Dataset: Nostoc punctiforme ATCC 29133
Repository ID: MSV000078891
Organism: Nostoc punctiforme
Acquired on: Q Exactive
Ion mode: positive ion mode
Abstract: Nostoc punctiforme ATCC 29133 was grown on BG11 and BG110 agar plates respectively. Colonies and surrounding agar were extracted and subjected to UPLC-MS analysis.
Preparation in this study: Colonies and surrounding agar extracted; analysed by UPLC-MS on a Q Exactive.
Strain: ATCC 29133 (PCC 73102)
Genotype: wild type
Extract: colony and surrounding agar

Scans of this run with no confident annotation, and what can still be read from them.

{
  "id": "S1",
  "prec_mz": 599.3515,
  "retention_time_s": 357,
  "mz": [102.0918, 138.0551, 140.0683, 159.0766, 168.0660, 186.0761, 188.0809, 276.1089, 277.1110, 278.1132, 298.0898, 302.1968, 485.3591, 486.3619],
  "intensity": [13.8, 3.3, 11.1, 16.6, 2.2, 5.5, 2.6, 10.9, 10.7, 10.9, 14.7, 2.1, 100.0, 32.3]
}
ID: Low-mass fragments fit 159.0766 C6H11N2O3+, 102.0918 C5H12NO+.

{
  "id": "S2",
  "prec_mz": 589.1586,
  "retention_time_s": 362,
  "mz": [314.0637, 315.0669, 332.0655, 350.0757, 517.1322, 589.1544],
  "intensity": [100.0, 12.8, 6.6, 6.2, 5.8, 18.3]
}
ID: Candidate ion formulas, none certain: C32H26N2NaO8+, score 0.11.

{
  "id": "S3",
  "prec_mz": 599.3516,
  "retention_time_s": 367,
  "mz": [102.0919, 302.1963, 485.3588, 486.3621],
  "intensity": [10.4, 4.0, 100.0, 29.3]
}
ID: Low-mass fragments fit 102.0919 C5H12NO+. Candidate ion formulas, none certain: C34H51N2O5S+, score 0.15.

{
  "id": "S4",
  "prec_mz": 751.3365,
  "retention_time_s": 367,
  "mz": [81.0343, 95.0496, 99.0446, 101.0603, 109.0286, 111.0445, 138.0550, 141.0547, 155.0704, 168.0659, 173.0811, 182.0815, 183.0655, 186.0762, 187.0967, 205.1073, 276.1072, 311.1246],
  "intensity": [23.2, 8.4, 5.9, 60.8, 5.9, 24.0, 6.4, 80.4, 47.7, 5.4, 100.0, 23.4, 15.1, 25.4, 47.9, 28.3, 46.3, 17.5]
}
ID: Low-mass fragments fit 111.0445 C6H7O2+, 101.0603 C5H9O2+, 99.0446 C5H7O2+, 95.0496 C6H7O+, 81.0343 C5H5O+.

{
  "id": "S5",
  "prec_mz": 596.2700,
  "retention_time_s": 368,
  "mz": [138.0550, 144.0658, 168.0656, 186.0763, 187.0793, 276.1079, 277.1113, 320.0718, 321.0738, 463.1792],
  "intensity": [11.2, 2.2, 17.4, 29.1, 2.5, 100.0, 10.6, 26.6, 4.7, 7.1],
  "annotation": ["C7H8NO2+", "", "C8H10NO3+", "C8H12NO4+", "", "C11H18NO7+", "", "", "", "C15H31N2O14+"]
}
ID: C24H42N3O14+; most likely C24H41N3O14 as [M+H]+. No structure assigned. Likely class: Organooxygen compounds.

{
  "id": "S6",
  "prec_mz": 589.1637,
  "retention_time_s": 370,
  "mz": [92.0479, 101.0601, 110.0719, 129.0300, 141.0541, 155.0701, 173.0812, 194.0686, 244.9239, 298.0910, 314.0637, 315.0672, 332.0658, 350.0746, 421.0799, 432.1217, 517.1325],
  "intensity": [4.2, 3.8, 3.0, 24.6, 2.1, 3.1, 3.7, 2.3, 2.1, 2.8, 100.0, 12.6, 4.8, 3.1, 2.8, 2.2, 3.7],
  "annotation": ["", "", "", "C4H5N2O3+", "", "", "", "", "", "", "C11H17KNO7+", "", "", "", "", "", ""]
}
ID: Tentative composition C22H34KN2O14+. This ion alone may not settle the call.

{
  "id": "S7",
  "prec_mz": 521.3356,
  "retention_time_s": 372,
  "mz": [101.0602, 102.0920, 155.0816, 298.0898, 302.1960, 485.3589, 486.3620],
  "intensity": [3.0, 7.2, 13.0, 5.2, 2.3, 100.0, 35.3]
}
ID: Precursor loses HCl to 485.3589. Low-mass fragments fit 102.0920 C5H12NO+.

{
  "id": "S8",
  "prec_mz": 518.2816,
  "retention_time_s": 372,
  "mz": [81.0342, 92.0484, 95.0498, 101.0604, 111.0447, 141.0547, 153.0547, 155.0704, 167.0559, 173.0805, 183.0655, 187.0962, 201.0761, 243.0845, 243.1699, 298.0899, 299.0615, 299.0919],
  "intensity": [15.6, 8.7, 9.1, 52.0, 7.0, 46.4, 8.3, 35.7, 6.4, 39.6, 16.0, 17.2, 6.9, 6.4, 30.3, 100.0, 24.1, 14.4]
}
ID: Low-mass fragments fit 111.0447 C6H7O2+, 101.0604 C5H9O2+, 95.0498 C6H7O+, 81.0342 C5H5O+.

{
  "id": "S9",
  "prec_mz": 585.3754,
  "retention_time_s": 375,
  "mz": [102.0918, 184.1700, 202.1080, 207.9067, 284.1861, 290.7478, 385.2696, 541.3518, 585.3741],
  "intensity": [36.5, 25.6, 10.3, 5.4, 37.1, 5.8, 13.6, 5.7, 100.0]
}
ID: Low-mass fragments fit 102.0918 C5H12NO+. Candidate ion formulas, none certain: C30H53N2O9+, score 0.28.

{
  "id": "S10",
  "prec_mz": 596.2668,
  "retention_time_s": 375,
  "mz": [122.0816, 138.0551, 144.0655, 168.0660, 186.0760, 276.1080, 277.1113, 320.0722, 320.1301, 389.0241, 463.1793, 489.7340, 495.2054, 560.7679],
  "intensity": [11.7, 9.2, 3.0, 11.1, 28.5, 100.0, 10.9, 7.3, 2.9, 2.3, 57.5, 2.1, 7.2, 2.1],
  "annotation": ["C4H12NO3+", "C7H8NO2+", "", "C8H10NO3+", "C8H12NO4+", "C11H18NO7+", "", "", "", "", "C15H31N2O14+", "", "", ""]
}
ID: C24H42N3O14+; most likely C24H41N3O14 as [M+H]+. No structure assigned. Likely class: Organooxygen compounds.

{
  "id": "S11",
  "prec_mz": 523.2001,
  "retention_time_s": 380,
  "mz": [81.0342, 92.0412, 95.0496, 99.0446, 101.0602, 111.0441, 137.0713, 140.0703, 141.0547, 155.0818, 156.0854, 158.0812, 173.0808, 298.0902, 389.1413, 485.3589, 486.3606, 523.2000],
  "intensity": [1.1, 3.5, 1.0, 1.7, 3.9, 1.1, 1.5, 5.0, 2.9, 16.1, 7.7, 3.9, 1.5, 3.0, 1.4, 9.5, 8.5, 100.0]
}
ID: Low-mass fragments fit 101.0602 C5H9O2+, 99.0446 C5H7O2+, 95.0496 C6H7O+, 81.0342 C5H5O+.

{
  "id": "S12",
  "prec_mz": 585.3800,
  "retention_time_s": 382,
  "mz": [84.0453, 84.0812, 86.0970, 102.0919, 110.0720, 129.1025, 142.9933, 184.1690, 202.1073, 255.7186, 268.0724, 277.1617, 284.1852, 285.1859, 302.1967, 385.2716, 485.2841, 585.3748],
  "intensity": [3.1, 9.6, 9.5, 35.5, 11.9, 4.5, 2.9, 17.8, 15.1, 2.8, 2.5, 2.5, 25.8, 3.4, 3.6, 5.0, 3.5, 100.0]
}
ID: Low-mass fragments fit 102.0919 C5H12NO+, 86.0970 C5H12N+, 84.0812 C5H10N+, 84.0453 C4H6NO+.

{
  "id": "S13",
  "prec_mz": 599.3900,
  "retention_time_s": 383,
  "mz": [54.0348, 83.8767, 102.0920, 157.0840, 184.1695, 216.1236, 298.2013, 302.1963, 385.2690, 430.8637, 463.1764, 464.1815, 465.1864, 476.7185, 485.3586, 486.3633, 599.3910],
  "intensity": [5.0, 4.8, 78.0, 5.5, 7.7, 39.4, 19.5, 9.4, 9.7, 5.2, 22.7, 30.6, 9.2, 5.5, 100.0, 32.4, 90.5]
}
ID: Low-mass fragments fit 102.0920 C5H12NO+, 54.0348 C3H4N+.

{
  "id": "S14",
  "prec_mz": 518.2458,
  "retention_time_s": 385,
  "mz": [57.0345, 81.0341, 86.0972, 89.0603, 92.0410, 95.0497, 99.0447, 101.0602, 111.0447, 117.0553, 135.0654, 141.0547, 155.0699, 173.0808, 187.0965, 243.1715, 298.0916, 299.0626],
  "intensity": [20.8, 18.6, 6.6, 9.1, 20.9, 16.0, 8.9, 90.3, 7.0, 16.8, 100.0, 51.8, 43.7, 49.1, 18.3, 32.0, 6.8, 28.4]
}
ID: Low-mass fragments fit 117.0553 C5H9O3+, 111.0447 C6H7O2+, 101.0602 C5H9O2+, 99.0447 C5H7O2+, 95.0497 C6H7O+, 89.0603 C4H9O2+, 86.0972 C5H12N+, 81.0341 C5H5O+, 57.0345 C3H5O+.

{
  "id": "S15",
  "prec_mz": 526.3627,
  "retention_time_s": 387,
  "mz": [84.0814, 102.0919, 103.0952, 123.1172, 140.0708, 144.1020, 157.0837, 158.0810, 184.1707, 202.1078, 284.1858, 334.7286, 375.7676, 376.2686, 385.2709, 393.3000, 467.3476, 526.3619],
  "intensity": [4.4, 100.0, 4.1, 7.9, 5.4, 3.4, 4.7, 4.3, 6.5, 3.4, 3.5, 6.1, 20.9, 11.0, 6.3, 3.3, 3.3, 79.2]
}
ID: Low-mass fragments fit 123.1172 C9H15+, 102.0919 C5H12NO+.

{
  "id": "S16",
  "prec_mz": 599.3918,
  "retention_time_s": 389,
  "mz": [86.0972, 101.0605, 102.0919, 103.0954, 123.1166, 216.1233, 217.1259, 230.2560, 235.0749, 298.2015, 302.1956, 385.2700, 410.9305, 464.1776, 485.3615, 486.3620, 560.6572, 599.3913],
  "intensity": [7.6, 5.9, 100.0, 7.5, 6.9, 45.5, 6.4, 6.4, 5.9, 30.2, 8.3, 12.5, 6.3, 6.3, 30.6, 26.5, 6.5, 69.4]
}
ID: Low-mass fragments fit 102.0919 C5H12NO+, 101.0605 C5H9O2+, 86.0972 C5H12N+.

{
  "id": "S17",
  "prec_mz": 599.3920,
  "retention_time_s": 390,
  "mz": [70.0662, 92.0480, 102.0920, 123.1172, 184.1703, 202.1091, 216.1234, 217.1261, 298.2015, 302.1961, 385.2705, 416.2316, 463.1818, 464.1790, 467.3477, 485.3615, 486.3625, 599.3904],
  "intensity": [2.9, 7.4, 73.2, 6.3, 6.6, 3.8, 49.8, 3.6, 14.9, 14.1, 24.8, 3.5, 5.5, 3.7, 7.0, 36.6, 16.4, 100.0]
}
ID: Low-mass fragments fit 123.1172 C9H15+, 102.0920 C5H12NO+. Candidate ion formulas, none certain: C31H55N2O9+, score 0.16.

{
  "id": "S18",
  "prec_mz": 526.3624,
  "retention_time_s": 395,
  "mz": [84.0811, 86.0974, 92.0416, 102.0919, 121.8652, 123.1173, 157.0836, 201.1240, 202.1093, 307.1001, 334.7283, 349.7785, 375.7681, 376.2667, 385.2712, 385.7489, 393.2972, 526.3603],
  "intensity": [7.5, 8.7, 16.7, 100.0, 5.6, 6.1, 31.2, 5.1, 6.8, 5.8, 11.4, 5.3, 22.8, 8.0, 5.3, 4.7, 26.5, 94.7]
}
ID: Low-mass fragments fit 123.1173 C9H15+, 102.0919 C5H12NO+, 86.0974 C5H12N+, 84.0811 C5H10N+.

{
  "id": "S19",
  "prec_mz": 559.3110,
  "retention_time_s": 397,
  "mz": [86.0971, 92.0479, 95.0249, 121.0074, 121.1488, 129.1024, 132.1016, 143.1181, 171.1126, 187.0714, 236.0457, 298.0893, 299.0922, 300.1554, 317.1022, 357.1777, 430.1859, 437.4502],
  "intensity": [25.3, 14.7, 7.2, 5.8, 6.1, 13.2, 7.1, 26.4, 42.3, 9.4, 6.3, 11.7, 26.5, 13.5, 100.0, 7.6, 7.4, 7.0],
  "annotation": ["C5H12N+", "", "C4H3N2O+", "", "", "C6H13N2O+", "C6H14NO2+", "C7H15N2O+", "", "C7H11N2O4+", "", "C8H16N3O9+", "C17H15O5+", "", "", "C15H25N4O6+", "C18H28N3O9+", ""]
}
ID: C24H43N6O9+; most likely C24H42N6O9 as [M+H]+. No structure assigned. A better scan would help confirm this.

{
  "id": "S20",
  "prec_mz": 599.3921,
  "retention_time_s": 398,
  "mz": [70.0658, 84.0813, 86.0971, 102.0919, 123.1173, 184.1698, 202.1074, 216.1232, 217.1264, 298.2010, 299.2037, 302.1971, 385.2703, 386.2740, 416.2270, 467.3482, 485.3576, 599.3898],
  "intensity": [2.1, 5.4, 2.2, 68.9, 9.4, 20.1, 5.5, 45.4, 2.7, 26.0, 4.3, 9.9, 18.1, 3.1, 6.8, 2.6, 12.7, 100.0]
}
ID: Low-mass fragments fit 123.1173 C9H15+, 102.0919 C5H12NO+, 84.0813 C5H10N+.

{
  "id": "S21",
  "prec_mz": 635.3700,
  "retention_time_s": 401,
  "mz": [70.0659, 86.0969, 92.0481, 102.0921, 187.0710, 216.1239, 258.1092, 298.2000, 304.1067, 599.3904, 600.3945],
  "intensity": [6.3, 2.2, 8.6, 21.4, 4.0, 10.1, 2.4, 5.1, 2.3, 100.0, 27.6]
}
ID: Low-mass fragments fit 102.0921 C5H12NO+, 70.0659 C4H8N+.

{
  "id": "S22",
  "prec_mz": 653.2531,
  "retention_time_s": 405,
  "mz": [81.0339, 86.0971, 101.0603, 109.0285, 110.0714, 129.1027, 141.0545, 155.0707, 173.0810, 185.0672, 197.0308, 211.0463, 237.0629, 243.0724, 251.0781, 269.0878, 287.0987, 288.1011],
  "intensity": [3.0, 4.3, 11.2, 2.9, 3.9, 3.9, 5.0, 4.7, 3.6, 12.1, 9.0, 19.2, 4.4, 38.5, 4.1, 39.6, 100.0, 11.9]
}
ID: Low-mass fragments fit 101.0603 C5H9O2+. Candidate ion formulas, none certain: C25H41N4O16+, score 0.24.

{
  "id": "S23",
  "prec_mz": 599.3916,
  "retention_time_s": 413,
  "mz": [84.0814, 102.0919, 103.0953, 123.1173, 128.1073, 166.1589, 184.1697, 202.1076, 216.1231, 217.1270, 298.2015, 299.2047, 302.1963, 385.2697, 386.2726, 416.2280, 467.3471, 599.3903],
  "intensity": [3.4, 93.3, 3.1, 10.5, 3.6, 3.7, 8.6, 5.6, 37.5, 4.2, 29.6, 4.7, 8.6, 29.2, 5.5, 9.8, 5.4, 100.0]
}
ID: Low-mass fragments fit 123.1173 C9H15+, 102.0919 C5H12NO+.

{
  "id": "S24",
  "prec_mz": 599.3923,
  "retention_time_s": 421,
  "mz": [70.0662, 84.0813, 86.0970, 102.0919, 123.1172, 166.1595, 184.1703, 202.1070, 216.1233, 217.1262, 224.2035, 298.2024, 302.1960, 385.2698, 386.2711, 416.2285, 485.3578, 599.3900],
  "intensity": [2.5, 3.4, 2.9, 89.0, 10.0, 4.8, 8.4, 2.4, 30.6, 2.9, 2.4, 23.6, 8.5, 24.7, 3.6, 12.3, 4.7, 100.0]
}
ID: Low-mass fragments fit 166.1595 C11H20N+, 123.1172 C9H15+, 102.0919 C5H12NO+.

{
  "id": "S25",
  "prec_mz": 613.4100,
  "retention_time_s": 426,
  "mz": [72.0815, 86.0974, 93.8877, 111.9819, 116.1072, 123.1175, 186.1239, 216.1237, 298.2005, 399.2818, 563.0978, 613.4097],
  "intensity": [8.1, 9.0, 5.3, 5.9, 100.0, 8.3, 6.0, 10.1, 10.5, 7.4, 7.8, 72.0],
  "annotation": ["C4H10N+", "C5H12N+", "", "", "C6H14NO+", "C9H15+", "", "C10H18NO4+", "", "", "", "C32H57N2O9+ precursor"]
}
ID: C32H57N2O9+; most likely C32H56N2O9 as [M+H]+. No structure assigned.
